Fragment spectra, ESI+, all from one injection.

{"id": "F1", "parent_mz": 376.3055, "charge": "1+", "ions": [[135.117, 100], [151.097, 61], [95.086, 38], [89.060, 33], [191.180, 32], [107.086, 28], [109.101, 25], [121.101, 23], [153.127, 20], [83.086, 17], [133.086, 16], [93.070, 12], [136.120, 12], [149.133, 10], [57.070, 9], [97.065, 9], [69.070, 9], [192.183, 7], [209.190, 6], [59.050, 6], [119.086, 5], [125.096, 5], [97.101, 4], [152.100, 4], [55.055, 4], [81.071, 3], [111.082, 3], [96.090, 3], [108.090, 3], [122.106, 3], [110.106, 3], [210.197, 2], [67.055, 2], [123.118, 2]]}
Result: Likely formula C20H38O5 ([M+NH4]+, ion C20H42NO5+). Eluted at 4.9 min.
Annotated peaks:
- 191.180 = C14H23+ (loss of C6H19NO5)
- 153.127 = C10H17O+
- 151.097 = C6H15O4+
- 149.133 = C11H17+
- 135.117 = C10H15+
- 125.096 = C8H13O+
- 121.101 = C9H13+
- 119.086 = C9H11+
- 109.101 = C8H13+
- 107.086 = C8H11+
- 97.101 = C7H13+
- 97.065 = C6H9O+
- 95.086 = C7H11+
- 93.070 = C7H9+
- 83.086 = C6H11+
- 69.070 = C5H9+
- 59.050 = C3H7O+
- 57.070 = C4H9+

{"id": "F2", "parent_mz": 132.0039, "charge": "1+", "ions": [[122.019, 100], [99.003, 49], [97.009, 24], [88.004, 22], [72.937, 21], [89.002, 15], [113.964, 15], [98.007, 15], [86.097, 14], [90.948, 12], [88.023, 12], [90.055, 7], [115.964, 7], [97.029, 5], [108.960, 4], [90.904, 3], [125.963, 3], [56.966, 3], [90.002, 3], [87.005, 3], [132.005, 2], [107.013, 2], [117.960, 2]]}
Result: Not annotated. Eluted at 2.1 min.

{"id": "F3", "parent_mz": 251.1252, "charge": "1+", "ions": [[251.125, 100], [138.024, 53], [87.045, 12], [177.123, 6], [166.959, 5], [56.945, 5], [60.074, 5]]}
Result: Likely formula C12H20O4 ([M+Na]+, ion C12H20NaO4+). Eluted at 2.1 min.

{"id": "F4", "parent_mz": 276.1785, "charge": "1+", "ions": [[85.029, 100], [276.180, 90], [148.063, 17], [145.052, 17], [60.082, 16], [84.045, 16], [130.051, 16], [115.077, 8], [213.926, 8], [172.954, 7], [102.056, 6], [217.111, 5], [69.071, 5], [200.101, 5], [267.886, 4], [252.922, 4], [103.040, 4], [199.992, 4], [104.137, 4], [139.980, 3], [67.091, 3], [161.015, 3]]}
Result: Probably CAR 6:0;O, C13H25NO5, as [M+H]+. Eluted at 1.0 min.
Annotated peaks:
- 276.180 = precursor
- 130.051 = C5H8NO3+ (loss of C8H18O2)
- 115.077 = C6H11O2+ (loss of C7H15NO3)
- 102.056 = C4H8NO2+ (loss of C9H18O3)
- 85.029 = C4H5O2+ (loss of C9H21NO3)
- 84.045 = C4H6NO+ (loss of C9H20O4)
- 69.071 = C5H9+
- 60.082 = C3H10N+

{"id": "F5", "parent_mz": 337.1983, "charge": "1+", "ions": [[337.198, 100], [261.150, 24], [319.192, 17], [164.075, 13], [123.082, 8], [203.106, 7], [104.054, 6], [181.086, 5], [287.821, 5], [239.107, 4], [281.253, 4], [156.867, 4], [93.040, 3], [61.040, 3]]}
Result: Tentative composition C17H30NaO5+. Another ion of the same compound would help confirm this. Eluted at 2.9 min.

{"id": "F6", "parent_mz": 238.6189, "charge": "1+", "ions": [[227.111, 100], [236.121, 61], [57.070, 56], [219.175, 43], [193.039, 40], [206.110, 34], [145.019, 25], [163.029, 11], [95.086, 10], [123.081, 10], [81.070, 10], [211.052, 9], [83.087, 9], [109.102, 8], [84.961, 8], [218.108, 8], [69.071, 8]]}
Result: Unassigned. Eluted at 4.7 min.

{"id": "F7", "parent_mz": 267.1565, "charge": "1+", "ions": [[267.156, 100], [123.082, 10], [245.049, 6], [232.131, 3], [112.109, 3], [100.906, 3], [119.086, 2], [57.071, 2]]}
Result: Small ions: 57.071 C4H9+. Eluted at 3.0 min.

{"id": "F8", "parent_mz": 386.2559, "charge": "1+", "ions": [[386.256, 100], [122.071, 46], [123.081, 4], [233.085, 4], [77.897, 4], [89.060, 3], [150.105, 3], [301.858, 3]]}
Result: Tentatively buspirone, O=C1CC2(CCCC2)CC(=O)N1CCCCN1CCN(c2ncccn2)CC1 (C21H31N5O2, [M+H]+). Likely class: Diazinanes. Eluted at 3.0 min.
Annotated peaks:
- 386.256 = precursor
- 123.081 = C8H11O+
- 122.071 = C6H8N3+
Structure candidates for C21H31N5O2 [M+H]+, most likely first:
- buspirone, O=C1CC2(CCCC2)CC(=O)N1CCCCN1CCN(c2ncccn2)CC1 (62%)
- not listed (38%)

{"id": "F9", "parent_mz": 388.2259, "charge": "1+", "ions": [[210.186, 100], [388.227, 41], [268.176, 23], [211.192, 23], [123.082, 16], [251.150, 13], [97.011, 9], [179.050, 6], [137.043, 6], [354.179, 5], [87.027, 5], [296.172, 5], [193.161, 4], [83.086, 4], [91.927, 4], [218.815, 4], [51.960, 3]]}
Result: Small ions: 123.082 C8H11O+. Tentative formulas, best first: C18H34N3O4S+ (73% of fragment height). Eluted at 3.4 min.

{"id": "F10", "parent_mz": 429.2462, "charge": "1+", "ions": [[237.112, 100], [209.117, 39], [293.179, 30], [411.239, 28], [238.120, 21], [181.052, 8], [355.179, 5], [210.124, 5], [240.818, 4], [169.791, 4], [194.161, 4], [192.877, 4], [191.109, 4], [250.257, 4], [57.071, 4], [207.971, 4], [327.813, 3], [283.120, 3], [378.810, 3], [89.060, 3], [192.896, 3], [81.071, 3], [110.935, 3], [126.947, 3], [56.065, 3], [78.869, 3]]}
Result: Likely formula C22H36O8 ([M+H]+, ion C22H37O8+). Eluted at 4.2 min.
Annotated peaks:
- 411.239 = C22H35O7+ (loss of H2O)
- 237.112 = C13H17O4+ (loss of C9H20O4)
- 209.117 = C12H17O3+

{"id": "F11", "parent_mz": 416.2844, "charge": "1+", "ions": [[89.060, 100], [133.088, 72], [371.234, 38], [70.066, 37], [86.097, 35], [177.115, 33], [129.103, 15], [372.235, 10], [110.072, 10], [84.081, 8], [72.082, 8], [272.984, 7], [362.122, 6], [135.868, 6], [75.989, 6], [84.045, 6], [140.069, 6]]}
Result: Tentative composition C18H42NO9+. Likely class: Organooxygen compounds. A better scan would help confirm this. Eluted at 2.0 min.
Annotated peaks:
- 89.060 = C4H9O2+

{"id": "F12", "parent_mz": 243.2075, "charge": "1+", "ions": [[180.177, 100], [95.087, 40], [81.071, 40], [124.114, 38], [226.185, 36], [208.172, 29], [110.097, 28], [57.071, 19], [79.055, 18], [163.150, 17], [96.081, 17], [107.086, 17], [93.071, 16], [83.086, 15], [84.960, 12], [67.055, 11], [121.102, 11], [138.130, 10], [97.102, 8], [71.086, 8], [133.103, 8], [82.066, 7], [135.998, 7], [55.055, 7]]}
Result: Likely formula C13H23NO2 ([M+NH4]+, ion C13H27N2O2+). Eluted at 4.0 min.
Annotated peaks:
- 163.150 = C12H19+ (loss of CH8N2O2)
- 121.102 = C9H13+ (loss of C4H14N2O2)
- 110.097 = C7H12N+ (loss of C6H15NO2)
- 107.086 = C8H11+ (loss of C5H16N2O2)
- 97.102 = C7H13+ (loss of C6H14N2O2)
- 96.081 = C6H10N+ (loss of C7H17NO2)
- 95.087 = C7H11+ (loss of C6H16N2O2)
- 93.071 = C7H9+ (loss of C6H18N2O2)
- 83.086 = C6H11+ (loss of C7H16N2O2)
- 82.066 = C5H8N+ (loss of C8H19NO2)
- 81.071 = C6H9+ (loss of C7H18N2O2)
- 79.055 = C6H7+ (loss of C7H20N2O2)
- 71.086 = C5H11+ (loss of C8H16N2O2)
- 67.055 = C5H7+ (loss of C8H20N2O2)
- 57.071 = C4H9+ (loss of C9H18N2O2)
- 55.055 = C4H7+ (loss of C9H20N2O2)
Structure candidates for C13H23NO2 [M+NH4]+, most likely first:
- 12-cyanododecanoic acid, N#CCCCCCCCCCCCC(=O)O (32%)
- not listed (68%)

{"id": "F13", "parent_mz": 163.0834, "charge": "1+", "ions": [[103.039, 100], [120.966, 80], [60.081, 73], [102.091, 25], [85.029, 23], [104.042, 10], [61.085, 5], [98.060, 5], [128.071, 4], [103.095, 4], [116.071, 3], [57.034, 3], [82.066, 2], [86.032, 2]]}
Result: Small ions: 103.039 C4H7O3+, 60.081 C3H10N+. Eluted at 0.3 min.

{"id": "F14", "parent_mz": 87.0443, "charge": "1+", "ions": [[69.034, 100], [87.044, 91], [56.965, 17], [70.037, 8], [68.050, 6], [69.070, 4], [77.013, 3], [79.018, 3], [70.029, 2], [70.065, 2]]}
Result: Precursor loses H2O to 69.034. Tentative formulas, best first: C4H7O2+ (35% of fragment height). Top candidate: [M+H]+ of C4H6O2. Eluted at 0.3 min.

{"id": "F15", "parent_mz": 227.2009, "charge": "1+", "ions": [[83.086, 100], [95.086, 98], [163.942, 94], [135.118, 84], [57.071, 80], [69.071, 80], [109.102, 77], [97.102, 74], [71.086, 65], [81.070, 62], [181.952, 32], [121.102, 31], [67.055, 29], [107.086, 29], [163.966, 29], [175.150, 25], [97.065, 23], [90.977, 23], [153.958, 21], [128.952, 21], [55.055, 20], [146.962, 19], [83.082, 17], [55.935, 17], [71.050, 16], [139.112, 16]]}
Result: Tentatively the lipid FA 14:1 (C14H26O2, [M+H]+). Eluted at 4.8 min.
Annotated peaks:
- 139.112 = C9H15O+ (loss of C5H12O)
- 121.102 = C9H13+ (loss of C5H14O2)
- 109.102 = C8H13+ (loss of C6H14O2)
- 107.086 = C8H11+ (loss of C6H16O2)
- 97.102 = C7H13+ (loss of C7H14O2)
- 97.065 = C6H9O+ (loss of C8H18O)
- 95.086 = C7H11+ (loss of C7H16O2)
- 83.086 = C6H11+ (loss of C8H16O2)
- 81.070 = C6H9+ (loss of C8H18O2)
- 71.086 = C5H11+ (loss of C9H16O2)
- 71.050 = C4H7O+ (loss of C10H20O)
- 69.071 = C5H9+ (loss of C9H18O2)
- 67.055 = C5H7+ (loss of C9H20O2)
- 57.071 = C4H9+ (loss of C10H18O2)
- 55.055 = C4H7+ (loss of C10H20O2)

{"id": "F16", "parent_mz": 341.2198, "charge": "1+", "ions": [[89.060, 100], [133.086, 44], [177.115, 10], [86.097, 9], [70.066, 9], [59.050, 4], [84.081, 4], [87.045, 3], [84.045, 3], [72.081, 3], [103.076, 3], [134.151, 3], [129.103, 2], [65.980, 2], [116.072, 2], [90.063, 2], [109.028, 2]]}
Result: Likely formula C15H32O8 ([M+H]+, ion C15H33O8+). A better scan would help confirm this. Eluted at 2.1 min.
Annotated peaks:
- 133.086 = C6H13O3+
- 89.060 = C4H9O2+
- 59.050 = C3H7O+
Structure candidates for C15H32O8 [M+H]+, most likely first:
- CC(O)COCCOCCOCCOCCOCCOCCO (19%)
- COCCOCCOCCOCCOCCOCCOCCO (15%)
- OCCCOCCOCCOCCOCCOCCOCCO (7%)
- CC(CO)OCCOCCOCCOCCOCCOCCO (in silico) (6%)
- not listed (53%)

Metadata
Organism: Mus musculus
Acquired on: Q-Exactive
Study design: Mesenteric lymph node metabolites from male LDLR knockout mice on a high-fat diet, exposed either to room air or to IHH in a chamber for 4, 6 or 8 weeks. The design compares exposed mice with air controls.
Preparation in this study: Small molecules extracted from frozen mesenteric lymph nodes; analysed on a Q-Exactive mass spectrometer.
Run details: genotype: LDLR knockout; time: 8 weeks; treatment: room air control; latitude and longitude as deposited: 32.84 N, 117.26 W; material: mesenteric lymph node; medium: high-fat diet
Data set: Mouse Mesenteric Lymph Node Metabolites
